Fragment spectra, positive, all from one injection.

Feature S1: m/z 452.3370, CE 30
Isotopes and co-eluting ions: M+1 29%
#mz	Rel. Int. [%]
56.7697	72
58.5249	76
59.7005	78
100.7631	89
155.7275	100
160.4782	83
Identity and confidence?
The ion is C26H46NO5+. This scan alone may not settle the call. Much of the strong signal is not assigned to this ion. It comes off at 14.3 min.

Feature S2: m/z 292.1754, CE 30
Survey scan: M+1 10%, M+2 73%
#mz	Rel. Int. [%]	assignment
95.0859	100	C7H11+ (loss of C6H15NO6)
129.9829	10
155.1062	10	C9H15O2+ (loss of C4H11NO4)
208.0841	46
215.1278	44	C11H19O4+ (loss of C2H7NO2)
Which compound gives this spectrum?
Tentative composition C13H26NO6+. Confidence 0.62. It comes off at 14.3 min.
Chance of each structure for C13H22O6 [M+NH4]+: 28% 4,7-diacetyloxyheptyl acetate, CC(=O)OCCCC(CCCOC(C)=O)OC(C)=O; 72% something else

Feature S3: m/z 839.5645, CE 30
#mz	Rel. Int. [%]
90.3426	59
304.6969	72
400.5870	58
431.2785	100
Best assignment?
Tentative composition C48H80NaO10+. This scan alone may not settle the call. Much of the strong signal is not assigned to this ion. It comes off at 14.3 min.

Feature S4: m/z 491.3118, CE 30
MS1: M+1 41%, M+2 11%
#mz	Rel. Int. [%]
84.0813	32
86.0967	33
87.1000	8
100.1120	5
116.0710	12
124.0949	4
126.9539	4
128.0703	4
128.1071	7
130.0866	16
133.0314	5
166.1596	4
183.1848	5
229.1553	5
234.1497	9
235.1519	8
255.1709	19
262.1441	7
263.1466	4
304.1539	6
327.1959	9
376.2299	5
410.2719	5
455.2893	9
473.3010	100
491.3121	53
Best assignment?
Precursor loses H2O to 473.3010. Formula candidates: C27H43N2O6+ (score 0.88, explains 75%). Assuming C27H43N2O6+: main product ions: 473.3010 C27H41N2O5+, 327.1959 C21H27O3+, 304.1539 C17H22NO4+, 262.1441 C15H20NO3+, 255.1709 C13H23N2O3+, 234.1497 C14H20NO2+, 229.1553 C11H21N2O3+, 183.1848 C11H23N2+, 166.1596 C11H20N+, 130.0866 C6H12NO2+, 128.1071 C7H14NO+, 128.0703 C6H10NO2+, 116.0710 C5H10NO2+, 100.1120 C6H14N+, 86.0967 C5H12N+, 84.0813 C5H10N+. It comes off at 14.4 min.

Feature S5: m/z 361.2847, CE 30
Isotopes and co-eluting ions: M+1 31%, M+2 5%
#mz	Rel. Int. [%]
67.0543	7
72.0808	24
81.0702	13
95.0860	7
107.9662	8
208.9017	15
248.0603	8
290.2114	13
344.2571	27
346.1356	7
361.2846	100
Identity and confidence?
The ion is C22H37N2O2+. This scan alone may not settle the call. It comes off at 14.4 min.

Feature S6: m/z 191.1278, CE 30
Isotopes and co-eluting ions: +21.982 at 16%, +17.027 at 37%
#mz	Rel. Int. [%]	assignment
55.0545	5	C4H7+ (loss of C5H12O4)
57.0701	6	C4H9+ (loss of C5H10O4)
59.0495	10	C3H7O+ (loss of C6H12O3)
73.0284	100	C3H5O2+ (loss of C6H14O2)
105.9634	22
139.9821	8
149.9532	11
167.9774	17
Identity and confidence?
Likely formula C9H18O4 ([M+H]+, ion C9H19O4+). Confidence 0.74. It comes off at 14.4 min.
Chance of each structure for C9H18O4 [M+H]+: 13% 2-(2-butoxyethoxy)ethyl formate, CCCCOCCOCCOC=O; 87% something else

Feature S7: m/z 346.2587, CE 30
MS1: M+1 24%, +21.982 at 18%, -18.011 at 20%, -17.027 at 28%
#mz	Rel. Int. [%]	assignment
189.9842	10
208.7655	33
257.1887	12
275.2002	100	C18H27O2+ (loss of H9NO3)
293.2110	34	C18H29O3+ (loss of 2 H2O + NH3)
311.2241	12
331.7837	10
Which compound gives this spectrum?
Tentative composition C18H36NO5+. The call may need more than this one scan. Confidence 0.72. It comes off at 14.4 min.

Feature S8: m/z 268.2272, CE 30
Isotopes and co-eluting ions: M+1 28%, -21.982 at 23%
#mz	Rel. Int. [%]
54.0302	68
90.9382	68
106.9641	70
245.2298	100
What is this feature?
Tentative composition C16H30NO2+. Much of the strong signal is not assigned to this ion. It comes off at 14.5 min.

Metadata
Instrument: Thermo Q Exactive Orbitrap
This injection: run type: pooled QC; material: Feces; chromatography: Reversed phase; Thermo Hypersil GOLD aQ (100 x 2.1mm,1.9um)
Dataset: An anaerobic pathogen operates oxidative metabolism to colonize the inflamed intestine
